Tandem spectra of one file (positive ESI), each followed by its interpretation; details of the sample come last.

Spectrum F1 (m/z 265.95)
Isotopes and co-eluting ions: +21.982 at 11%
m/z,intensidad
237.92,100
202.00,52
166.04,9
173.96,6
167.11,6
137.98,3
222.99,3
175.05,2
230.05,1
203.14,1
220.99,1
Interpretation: Reads as inorganic or metal-containing ion. Observed at 55.9 min. CE 35.

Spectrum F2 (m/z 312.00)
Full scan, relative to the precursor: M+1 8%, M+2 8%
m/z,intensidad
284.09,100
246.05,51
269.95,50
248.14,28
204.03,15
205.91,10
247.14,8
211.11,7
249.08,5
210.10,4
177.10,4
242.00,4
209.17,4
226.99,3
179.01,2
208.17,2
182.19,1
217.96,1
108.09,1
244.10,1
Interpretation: Reads as inorganic or metal-containing ion. This scan alone may not settle the call. Observed at 55.9 min. CE 35.

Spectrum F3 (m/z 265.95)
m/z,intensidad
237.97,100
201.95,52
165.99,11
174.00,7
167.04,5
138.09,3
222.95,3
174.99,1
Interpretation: Reads as inorganic or metal-containing ion. This scan alone may not settle the call. Observed at 55.9 min. CE 35.

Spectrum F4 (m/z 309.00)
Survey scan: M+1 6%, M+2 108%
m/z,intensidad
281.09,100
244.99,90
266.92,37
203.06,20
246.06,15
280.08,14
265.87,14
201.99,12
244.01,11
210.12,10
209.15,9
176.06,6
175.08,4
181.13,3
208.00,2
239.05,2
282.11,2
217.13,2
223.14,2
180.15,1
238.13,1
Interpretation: Reads as inorganic or metal-containing ion. This scan alone may not settle the call. Observed at 56.0 min. CE 35.

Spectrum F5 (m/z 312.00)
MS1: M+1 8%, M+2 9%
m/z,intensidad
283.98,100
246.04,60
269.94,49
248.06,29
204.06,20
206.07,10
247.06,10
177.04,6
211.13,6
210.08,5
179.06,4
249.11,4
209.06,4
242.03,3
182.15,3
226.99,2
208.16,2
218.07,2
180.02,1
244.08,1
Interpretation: Reads as inorganic or metal-containing ion. This scan alone may not settle the call. Observed at 56.0 min. CE 35.

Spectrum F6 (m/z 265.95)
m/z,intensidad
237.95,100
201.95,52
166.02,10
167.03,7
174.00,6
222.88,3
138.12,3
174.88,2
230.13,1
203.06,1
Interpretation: Reads as inorganic or metal-containing ion. Observed at 56.0 min. CE 35.

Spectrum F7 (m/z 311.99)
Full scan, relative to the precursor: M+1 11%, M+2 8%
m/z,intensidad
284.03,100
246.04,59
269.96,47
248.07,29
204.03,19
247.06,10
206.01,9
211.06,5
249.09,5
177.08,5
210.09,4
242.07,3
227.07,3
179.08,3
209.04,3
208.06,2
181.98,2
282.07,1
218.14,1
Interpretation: Reads as inorganic or metal-containing ion. This scan alone may not settle the call. Observed at 56.0 min. CE 35.

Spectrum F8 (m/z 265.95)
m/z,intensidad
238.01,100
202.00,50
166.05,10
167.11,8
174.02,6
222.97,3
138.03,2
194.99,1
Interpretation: Reads as inorganic or metal-containing ion. This scan alone may not settle the call. Observed at 56.0 min. CE 35.

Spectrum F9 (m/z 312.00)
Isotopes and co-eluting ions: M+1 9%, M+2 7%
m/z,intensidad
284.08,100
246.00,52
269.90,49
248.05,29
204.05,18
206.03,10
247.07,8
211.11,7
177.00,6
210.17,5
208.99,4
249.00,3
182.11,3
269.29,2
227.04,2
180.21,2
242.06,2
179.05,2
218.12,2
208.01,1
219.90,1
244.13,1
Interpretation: Reads as inorganic or metal-containing ion. This scan alone may not settle the call. Observed at 56.0 min. CE 35.

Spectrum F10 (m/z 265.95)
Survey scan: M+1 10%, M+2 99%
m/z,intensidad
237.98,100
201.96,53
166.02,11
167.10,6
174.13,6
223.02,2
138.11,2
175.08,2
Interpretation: Reads as inorganic or metal-containing ion. Observed at 56.0 min. CE 35.

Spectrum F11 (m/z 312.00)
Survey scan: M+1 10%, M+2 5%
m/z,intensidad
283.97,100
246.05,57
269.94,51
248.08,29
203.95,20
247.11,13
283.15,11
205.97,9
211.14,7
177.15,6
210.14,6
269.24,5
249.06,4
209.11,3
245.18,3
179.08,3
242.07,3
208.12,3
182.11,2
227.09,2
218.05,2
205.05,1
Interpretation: Reads as inorganic or metal-containing ion. This scan alone may not settle the call. Observed at 56.1 min. CE 35.

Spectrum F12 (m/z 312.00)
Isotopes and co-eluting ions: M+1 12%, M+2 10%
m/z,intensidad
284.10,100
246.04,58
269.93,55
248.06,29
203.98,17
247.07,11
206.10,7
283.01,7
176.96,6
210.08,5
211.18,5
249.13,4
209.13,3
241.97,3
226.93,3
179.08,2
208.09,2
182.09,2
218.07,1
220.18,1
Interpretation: Reads as inorganic or metal-containing ion. This scan alone may not settle the call. Observed at 56.1 min. CE 35.

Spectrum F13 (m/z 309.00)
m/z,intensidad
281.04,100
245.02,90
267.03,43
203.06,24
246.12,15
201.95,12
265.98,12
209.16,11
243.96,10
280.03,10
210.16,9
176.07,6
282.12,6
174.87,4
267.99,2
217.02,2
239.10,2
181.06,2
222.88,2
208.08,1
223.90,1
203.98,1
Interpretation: Reads as inorganic or metal-containing ion. This scan alone may not settle the call. Observed at 56.1 min. CE 35.

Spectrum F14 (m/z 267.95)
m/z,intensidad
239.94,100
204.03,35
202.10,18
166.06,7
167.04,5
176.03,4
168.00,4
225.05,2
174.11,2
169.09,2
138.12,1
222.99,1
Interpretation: Reads as inorganic or metal-containing ion. This scan alone may not settle the call. Observed at 56.1 min. CE 35.

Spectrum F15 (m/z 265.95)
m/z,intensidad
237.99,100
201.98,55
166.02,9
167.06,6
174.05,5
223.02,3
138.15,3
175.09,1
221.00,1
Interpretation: Reads as inorganic or metal-containing ion. Observed at 56.1 min. CE 35.

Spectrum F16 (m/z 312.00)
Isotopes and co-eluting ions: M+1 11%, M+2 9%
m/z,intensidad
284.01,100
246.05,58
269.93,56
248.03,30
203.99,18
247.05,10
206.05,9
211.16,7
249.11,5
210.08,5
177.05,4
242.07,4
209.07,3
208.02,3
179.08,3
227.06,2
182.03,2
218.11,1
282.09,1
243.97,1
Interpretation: Reads as inorganic or metal-containing ion. This scan alone may not settle the call. Observed at 56.1 min. CE 35.

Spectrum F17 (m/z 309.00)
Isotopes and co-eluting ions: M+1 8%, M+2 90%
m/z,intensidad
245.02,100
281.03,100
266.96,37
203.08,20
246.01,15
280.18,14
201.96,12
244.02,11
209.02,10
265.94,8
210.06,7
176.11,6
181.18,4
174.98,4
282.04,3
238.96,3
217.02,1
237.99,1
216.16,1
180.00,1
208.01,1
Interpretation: Reads as inorganic or metal-containing ion. This scan alone may not settle the call. Observed at 56.1 min. CE 35.

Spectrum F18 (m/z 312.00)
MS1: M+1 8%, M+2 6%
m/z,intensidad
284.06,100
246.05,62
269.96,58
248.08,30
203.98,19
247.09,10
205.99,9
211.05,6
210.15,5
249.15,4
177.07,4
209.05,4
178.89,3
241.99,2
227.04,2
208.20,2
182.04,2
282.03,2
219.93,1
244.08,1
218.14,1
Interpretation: Reads as inorganic or metal-containing ion. This scan alone may not settle the call. Observed at 56.1 min. CE 35.

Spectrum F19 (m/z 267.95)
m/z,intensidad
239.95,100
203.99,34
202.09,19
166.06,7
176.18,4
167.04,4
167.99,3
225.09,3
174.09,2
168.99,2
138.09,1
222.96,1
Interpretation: Reads as inorganic or metal-containing ion. This scan alone may not settle the call. Observed at 56.1 min. CE 35.

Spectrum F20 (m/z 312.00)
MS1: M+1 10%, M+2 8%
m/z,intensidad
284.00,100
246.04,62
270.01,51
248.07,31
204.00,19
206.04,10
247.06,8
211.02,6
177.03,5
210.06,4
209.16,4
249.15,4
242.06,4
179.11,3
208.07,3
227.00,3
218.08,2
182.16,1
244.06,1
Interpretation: Reads as inorganic or metal-containing ion. This scan alone may not settle the call. Observed at 56.2 min. CE 35.

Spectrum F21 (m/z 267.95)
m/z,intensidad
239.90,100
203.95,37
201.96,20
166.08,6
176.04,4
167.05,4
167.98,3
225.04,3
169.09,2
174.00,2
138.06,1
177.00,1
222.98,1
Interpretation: Reads as inorganic or metal-containing ion. Observed at 56.2 min. CE 35.

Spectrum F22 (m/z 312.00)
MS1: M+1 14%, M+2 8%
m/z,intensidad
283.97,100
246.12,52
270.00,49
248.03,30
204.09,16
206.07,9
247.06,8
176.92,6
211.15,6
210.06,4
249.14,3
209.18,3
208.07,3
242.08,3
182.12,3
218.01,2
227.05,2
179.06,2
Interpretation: Reads as inorganic or metal-containing ion. This scan alone may not settle the call. Observed at 56.2 min. CE 35.

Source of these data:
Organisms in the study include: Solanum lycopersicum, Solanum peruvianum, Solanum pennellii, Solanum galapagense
Mass spectrometer: LTQ-FT (Thermo Fisher Scientific)
Sample metadata: organism: Solanum peruvianum; cultivar: LA3858; tissue: fruit
Project: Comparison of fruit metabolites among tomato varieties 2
